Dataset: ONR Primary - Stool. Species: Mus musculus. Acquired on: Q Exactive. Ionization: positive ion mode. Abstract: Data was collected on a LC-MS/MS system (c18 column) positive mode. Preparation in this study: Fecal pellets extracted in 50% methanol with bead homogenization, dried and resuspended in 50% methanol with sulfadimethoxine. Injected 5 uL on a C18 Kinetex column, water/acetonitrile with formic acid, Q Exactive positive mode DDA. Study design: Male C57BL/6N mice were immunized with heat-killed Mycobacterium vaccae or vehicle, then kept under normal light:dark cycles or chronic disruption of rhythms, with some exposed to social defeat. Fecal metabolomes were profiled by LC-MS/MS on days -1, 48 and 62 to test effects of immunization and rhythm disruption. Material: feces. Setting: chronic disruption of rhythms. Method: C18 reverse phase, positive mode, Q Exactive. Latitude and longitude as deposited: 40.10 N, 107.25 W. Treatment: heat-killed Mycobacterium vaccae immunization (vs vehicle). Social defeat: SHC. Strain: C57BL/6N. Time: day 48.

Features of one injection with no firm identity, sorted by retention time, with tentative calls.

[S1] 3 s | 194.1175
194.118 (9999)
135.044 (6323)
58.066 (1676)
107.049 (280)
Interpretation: Tentatively (4-carboxyphenyl)methyl-trimethylazanium, C[N+](C)(C)Cc1ccc(C(=O)O)cc1 (C11H16NO2, [M]+).
Peaks: 194.118 C11H16NO2+ precursor; 135.044 C8H7O2+; 107.049 C7H7O+; 58.066 C3H8N+
Ranked candidates for C11H16NO2 [M]+: 58% (4-carboxyphenyl)methyl-trimethylazanium, C[N+](C)(C)Cc1ccc(C(=O)O)cc1; 6% (3-carboxyphenyl)methyl-trimethylazanium, C[N+](C)(C)Cc1cccc(C(=O)O)c1; 36% other

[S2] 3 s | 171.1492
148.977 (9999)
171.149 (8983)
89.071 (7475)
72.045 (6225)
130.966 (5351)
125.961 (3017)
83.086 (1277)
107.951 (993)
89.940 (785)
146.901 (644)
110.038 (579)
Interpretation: Ion formula probably C9H19N2O+.

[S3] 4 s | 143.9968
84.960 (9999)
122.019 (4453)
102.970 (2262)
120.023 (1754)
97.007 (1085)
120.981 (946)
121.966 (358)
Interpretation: Reads as inorganic or metal-containing ion. This scan alone may not settle the call.

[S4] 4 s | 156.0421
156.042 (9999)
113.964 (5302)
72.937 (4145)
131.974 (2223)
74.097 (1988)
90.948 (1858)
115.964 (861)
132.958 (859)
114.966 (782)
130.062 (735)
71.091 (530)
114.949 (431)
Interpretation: Reads as inorganic or metal-containing ion. This scan alone may not settle the call.

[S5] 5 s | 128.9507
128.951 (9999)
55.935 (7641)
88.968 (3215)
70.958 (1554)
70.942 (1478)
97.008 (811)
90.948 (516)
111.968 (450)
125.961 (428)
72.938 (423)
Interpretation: Reads as inorganic or metal-containing ion.

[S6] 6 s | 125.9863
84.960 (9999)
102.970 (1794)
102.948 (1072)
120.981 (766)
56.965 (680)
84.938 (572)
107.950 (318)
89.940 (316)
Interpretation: Reads as inorganic or metal-containing ion.

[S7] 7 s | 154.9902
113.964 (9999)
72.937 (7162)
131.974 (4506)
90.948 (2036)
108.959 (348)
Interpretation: Reads as inorganic or metal-containing ion.

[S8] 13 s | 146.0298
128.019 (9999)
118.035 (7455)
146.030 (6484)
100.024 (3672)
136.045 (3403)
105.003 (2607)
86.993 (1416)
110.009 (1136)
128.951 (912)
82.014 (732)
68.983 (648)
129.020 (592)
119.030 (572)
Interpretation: Likely magnesium adduct ion: MgC3H8NO4+.

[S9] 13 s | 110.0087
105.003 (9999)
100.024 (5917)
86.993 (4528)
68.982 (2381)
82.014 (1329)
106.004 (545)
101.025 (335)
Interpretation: Likely magnesium adduct ion: MgC3H4NO2+.

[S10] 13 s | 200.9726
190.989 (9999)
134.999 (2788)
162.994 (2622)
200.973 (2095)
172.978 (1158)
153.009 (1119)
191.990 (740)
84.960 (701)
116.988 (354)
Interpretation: Likely calcium adduct ion: CaC8H3NO3+.

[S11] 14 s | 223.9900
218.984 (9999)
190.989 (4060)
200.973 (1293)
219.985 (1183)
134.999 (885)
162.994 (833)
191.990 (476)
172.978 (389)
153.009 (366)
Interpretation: Reads as metal adduct ion.

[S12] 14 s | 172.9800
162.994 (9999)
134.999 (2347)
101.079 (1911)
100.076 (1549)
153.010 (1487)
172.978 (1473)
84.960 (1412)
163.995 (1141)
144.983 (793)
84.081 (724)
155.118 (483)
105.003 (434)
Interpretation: Unknown.

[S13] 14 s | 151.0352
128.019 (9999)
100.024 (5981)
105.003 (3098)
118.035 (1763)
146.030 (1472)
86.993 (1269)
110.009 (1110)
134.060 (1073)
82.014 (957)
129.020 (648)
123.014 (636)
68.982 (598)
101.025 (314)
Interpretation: Likely magnesium adduct ion: MgC5H7N2O2+.

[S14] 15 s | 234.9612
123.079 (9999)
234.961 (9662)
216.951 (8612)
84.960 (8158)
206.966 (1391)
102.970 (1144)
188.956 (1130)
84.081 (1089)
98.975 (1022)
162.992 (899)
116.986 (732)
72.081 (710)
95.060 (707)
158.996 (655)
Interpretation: Reads as inorganic or metal-containing ion. This scan alone may not settle the call.

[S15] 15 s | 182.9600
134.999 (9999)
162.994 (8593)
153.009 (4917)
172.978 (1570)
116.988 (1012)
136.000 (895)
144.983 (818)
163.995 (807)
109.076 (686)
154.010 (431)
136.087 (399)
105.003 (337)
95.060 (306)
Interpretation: Likely calcium adduct ion: CaC6H2NO2Na+.

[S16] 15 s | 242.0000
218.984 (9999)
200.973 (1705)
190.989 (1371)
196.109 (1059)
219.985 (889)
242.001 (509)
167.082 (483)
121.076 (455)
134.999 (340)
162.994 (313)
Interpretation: Reads as inorganic or metal-containing ion. This scan alone may not settle the call.

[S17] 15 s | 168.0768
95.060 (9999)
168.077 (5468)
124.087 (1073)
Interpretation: Likely Spinacine, O=C(O)C1Cc2[nH]cnc2CN1 (C7H9N3O2, [M+H]+). Likely class: Carboxylic acids and derivatives.
Peaks: 168.077 C7H10N3O2+ precursor; 124.087 C6H10N3+; 95.060 C5H7N2+
Ranked candidates for C7H9N3O2 [M+H]+: 86% Spinacine, O=C(O)C1Cc2[nH]cnc2CN1; 14% other

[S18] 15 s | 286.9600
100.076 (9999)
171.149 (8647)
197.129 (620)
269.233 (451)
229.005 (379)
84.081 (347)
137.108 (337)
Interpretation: Unassigned.

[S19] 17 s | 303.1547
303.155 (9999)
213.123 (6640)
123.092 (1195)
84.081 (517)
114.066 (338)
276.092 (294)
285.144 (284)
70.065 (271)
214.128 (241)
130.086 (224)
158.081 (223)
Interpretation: Ion formula probably C13H23N2O6+. This scan alone may not settle the call.
Peaks: 303.155 C13H23N2O6+ precursor; 285.144 C13H21N2O5+; 213.123 C10H17N2O3+; 123.092 C7H11N2+; 84.081 C5H10N+; 70.065 C4H8N+

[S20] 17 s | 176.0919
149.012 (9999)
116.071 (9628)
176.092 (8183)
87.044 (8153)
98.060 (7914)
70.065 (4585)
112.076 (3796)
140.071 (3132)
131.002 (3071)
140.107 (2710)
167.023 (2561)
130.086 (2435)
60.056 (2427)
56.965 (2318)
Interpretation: Likely formula C7H13NO4 ([M+H]+, ion C7H14NO4+). Likely class: Carboxylic acids and derivatives.
Peaks: 176.092 C7H14NO4+ precursor; 140.071 C7H10NO2+; 130.086 C6H12NO2+; 116.071 C5H10NO2+; 112.076 C6H10NO+; 98.060 C5H8NO+; 87.044 C4H7O2+; 70.065 C4H8N+
Ranked candidates for C7H13NO4 [M+H]+: 41% Spermidic acid, O=C(O)CCCNCCC(=O)O; 3% CC(CC(=O)O)NC(C)C(=O)O; 56% other

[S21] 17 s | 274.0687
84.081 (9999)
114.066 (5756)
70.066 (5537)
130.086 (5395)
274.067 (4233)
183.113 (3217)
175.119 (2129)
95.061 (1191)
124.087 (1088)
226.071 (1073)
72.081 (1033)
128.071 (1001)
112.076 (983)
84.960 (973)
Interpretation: By mass alone: 130.086 C6H12NO2+, 128.071 C6H10NO2+, 124.087 C6H10N3+, 114.066 C4H8N3O+, 112.076 C6H10NO+, 95.061 C5H7N2+, 84.081 C5H10N+, 72.081 C4H10N+, 70.066 C4H8N+.

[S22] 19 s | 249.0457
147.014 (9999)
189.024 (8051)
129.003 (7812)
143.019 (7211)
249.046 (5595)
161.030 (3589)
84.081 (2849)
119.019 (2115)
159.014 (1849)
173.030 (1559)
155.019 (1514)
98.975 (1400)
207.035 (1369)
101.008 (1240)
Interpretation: Losses from the precursor: C2H2O to 207.035, C2H4O2 to 189.024.

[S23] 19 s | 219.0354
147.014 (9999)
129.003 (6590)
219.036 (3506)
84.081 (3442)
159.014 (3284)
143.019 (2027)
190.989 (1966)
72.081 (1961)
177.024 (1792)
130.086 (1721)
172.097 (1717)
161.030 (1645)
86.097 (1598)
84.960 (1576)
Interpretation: Losses from the precursor: C2H4O2 to 159.014.

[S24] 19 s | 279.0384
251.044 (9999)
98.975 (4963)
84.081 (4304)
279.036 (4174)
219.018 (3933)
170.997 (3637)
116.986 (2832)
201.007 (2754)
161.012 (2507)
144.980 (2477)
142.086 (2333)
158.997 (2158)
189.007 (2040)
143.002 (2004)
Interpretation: Likely calcium adduct ion: CaC8H15O8+.

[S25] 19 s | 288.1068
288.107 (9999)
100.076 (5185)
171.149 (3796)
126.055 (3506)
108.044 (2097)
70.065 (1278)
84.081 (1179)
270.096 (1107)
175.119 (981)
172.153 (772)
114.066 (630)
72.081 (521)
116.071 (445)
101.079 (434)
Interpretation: Losses from the precursor: H2O to 270.096, C6H10O5 to 126.055, C6H12O6 to 108.044. By mass alone: 126.055 C6H8NO2+, 116.071 C5H10NO2+, 114.066 C4H8N3O+, 108.044 C6H6NO+, 100.076 C5H10NO+, 84.081 C5H10N+, 72.081 C4H10N+, 70.065 C4H8N+.

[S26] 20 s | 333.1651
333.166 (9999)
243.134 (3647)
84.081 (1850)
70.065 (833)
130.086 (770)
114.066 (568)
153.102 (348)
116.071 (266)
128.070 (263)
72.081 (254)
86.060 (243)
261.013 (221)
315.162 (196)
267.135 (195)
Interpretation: Likely formula C14H24N2O7 ([M+H]+, ion C14H25N2O7+). This scan alone may not settle the call.
Peaks: 333.166 C14H25N2O7+ precursor; 267.135 C13H19N2O4+; 243.134 C11H19N2O4+; 153.102 C8H13N2O+; 130.086 C6H12NO2+; 128.070 C6H10NO2+; 116.071 C5H10NO2+; 86.060 C4H8NO+; 84.081 C5H10N+; 72.081 C4H10N+; 70.065 C4H8N+

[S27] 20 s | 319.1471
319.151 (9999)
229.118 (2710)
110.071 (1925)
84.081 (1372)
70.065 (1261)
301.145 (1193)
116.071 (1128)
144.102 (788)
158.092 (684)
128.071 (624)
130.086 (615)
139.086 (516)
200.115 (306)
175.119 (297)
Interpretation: By mass alone: 158.092 C6H12N3O2+, 144.102 C7H14NO2+, 130.086 C6H12NO2+, 128.071 C6H10NO2+, 116.071 C5H10NO2+, 110.071 C5H8N3+, 84.081 C5H10N+, 70.065 C4H8N+.

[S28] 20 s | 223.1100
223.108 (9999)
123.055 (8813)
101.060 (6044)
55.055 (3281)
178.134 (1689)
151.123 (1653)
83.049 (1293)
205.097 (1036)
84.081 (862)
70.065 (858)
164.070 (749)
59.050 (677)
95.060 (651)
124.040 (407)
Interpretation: Tentative formulas, best first: C8H19N2O3S+ 0.55. Top candidate: [M+H]+ of C8H18N2O3S. Under C8H19N2O3S+: peaks explained: 123.055 C6H7N2O+, 101.060 C5H9O2+, 95.060 C5H7N2+, 84.081 C5H10N+, 83.049 C5H7O+, 70.065 C4H8N+, 59.050 C3H7O+, 55.055 C4H7+.

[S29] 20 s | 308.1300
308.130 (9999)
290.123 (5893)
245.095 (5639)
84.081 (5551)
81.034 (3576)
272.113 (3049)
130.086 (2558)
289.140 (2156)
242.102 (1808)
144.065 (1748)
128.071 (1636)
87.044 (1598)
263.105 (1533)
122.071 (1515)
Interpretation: By mass alone: 144.065 C6H10NO3+, 130.086 C6H12NO2+, 128.071 C6H10NO2+, 87.044 C4H7O2+, 84.081 C5H10N+, 81.034 C5H5O+.
